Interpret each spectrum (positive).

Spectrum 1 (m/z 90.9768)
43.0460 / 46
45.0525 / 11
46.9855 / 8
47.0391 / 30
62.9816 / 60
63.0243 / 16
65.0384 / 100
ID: Mass differences fit CO to 62.9816.

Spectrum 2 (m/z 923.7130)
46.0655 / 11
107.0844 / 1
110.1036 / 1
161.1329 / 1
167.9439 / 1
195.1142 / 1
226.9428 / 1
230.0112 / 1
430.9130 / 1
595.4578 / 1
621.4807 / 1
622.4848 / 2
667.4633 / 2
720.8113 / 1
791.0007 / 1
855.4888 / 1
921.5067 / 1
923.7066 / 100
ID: Fragments with one fitting formula: 161.1329 C12H17+, 46.0655 C2H8N+.

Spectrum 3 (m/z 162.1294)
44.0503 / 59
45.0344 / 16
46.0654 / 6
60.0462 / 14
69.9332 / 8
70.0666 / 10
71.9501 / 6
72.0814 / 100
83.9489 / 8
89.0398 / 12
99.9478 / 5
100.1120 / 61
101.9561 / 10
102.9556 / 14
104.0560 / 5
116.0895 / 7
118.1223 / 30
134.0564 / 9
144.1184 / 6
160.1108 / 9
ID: Fragments with one fitting formula: 100.1120 C6H14N+, 44.0503 C2H6N+.

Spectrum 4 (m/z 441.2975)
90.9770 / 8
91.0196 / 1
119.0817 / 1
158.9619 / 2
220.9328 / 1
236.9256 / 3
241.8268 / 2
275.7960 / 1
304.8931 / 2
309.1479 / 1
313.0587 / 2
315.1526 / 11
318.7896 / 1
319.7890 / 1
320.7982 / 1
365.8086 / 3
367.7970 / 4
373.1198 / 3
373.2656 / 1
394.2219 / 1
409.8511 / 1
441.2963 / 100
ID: Ion formula probably C26H42NaO4+.

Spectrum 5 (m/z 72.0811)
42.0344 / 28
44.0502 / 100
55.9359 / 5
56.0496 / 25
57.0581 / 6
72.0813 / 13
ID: Ion formula probably C4H10N+. (p = 0.64).
Peak formulas, by exact mass: 42.0344 = C2H4N+ loss of C2H6 | 44.0502 = C2H6N+ loss of C2H4 | 56.0496 = C3H6N+ loss of CH4 | 72.0813 = C4H10N+ (precursor)

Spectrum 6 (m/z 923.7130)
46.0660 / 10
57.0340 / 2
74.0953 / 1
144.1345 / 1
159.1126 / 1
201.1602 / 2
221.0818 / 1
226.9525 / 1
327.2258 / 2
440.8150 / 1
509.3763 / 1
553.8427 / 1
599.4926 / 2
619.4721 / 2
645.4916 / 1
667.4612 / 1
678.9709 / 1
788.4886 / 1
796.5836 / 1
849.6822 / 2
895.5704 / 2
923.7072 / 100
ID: Fragments with one fitting formula: 74.0953 C4H12N+, 57.0340 C3H5O+, 46.0660 C2H8N+.

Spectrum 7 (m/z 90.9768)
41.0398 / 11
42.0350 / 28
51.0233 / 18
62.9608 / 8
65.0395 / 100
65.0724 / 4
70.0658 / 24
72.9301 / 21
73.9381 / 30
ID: Unknown.

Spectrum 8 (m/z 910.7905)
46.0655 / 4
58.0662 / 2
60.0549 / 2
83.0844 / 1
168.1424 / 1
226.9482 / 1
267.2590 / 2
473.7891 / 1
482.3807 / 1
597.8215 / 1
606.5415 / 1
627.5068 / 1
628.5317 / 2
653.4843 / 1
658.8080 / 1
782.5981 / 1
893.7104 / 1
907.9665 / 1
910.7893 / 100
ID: Fragments with one fitting formula: 83.0844 C6H11+, 58.0662 C3H8N+, 46.0655 C2H8N+.

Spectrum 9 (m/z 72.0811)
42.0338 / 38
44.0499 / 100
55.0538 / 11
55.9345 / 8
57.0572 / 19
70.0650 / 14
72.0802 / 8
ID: Ion formula probably C4H10N+. (p = 0.64).
Peak formulas, by exact mass: 42.0338 = C2H4N+ loss of C2H6 | 44.0499 = C2H6N+ loss of C2H4 | 55.0538 = C4H7+ loss of NH3 | 72.0802 = C4H10N+ (precursor)

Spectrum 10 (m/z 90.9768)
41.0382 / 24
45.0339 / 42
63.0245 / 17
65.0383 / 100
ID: Unknown.

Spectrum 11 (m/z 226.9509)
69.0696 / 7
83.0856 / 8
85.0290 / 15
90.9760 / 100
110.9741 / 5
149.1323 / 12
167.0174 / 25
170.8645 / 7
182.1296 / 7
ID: No annotation.

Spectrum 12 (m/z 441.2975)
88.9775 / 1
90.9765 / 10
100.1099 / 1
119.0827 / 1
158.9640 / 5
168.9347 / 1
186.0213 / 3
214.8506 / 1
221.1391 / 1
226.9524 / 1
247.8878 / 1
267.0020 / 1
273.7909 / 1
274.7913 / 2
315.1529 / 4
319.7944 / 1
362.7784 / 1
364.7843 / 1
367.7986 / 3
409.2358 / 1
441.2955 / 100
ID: Ion formula probably C26H42NaO4+. The call may need more than this one scan.

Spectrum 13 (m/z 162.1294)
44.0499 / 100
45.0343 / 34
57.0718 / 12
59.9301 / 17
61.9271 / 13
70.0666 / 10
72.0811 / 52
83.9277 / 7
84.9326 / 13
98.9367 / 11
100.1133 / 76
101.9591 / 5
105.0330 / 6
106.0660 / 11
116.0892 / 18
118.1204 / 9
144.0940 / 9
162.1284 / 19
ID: Mass differences fit C4H8 to 106.0660. Fragments with one fitting formula: 106.0660 C7H8N+, 44.0499 C2H6N+.

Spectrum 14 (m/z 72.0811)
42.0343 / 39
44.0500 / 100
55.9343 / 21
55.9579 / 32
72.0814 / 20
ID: Ion formula probably C4H10N+. (p = 0.59).
Peak formulas, by exact mass: 42.0343 = C2H4N+ loss of C2H6 | 44.0500 = C2H6N+ loss of C2H4 | 72.0814 = C4H10N+ (precursor)

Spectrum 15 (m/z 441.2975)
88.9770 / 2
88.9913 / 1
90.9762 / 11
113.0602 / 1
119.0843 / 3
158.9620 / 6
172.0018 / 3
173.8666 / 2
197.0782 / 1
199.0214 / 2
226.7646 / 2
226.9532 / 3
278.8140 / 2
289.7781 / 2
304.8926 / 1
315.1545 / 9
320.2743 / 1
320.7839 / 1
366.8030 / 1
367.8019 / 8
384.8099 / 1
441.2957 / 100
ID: Ion formula probably C26H42NaO4+. The call may need more than this one scan.

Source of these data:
Source: Homo sapiens
Acquired on: 6545 Q-TOF LC/MS
Data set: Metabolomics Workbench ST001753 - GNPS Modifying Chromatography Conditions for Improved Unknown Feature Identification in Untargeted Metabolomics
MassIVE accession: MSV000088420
